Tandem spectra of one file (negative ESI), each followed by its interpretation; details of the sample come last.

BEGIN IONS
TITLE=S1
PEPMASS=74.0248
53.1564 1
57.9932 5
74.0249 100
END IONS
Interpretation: Ion formula C2H4NO2-; adduct and structure open. A better scan would help confirm this. Eluted at 9.0 min. Collision energy 40.
Annotated peaks: 57.9932: CNO2-; 74.0249: C2H4NO2- precursor
Candidates for C2H5NO2 [M-H]-, with the chance of each: Acetohydroxamic acid, CC(=O)NO (17%); none of these (83%)

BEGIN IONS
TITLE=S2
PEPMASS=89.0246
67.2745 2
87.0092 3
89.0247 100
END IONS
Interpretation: Ion formula C3H5O3-; adduct and structure open. Possibly formed in the source. Eluted at 8.9 min. Collision energy 40.

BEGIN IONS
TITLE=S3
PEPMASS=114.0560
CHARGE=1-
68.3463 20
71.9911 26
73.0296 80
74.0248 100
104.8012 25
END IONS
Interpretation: Ion C5H8NO2-, likely [M-H]- of C5H9NO2; structure open. Eluted at 8.9 min. Collision energy 40.
Annotated peaks: 73.0296: C3H5O2-; 74.0248: C2H4NO2-

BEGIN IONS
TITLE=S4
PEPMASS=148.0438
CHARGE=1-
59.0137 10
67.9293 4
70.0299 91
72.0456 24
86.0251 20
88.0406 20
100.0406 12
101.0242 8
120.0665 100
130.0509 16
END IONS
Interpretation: Ion formula C5H10NO2S-; adduct and structure open. Class: Carboxylic acids and derivatives. Eluted at 8.9 min. Collision energy 40.
Annotated peaks: 59.0137: C2H3O2-; 70.0299: C3H4NO-; 72.0456: C3H6NO-; 86.0251: C3H4NO2-; 88.0406: C3H6NO2-; 100.0406: C4H6NO2-

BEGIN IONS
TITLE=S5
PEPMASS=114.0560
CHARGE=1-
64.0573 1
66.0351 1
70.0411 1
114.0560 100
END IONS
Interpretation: Ion C5H8NO2-, likely [M-H]- of C5H9NO2; structure open. Eluted at 8.8 min. Collision energy 40.

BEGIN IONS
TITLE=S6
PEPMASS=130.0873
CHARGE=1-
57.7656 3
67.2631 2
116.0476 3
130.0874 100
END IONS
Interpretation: Ion formula C6H12NO2-; adduct and structure open. A better scan would help confirm this. Eluted at 8.9 min. Collision energy 40.

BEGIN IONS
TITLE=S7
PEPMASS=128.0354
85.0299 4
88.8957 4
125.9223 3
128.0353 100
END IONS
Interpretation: Ion formula C5H6NO3-; adduct and structure open. Eluted at 8.9 min. Collision energy 40.

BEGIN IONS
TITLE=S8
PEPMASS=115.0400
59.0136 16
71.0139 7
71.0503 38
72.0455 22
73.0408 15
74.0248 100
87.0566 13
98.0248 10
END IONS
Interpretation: Ion C5H7O3-, likely [M-H]- of C5H8O3; structure open. The spectrum may be mixed. Eluted at 8.8 min. Collision energy 40.

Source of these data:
Source: Mus musculus
Mass spectrometer: Thermo Q Exactive Orbitrap
Preparation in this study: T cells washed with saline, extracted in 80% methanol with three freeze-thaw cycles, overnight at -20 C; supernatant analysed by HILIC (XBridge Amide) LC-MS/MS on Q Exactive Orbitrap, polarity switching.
Material: T cells
Extract: 80% methanol
Sample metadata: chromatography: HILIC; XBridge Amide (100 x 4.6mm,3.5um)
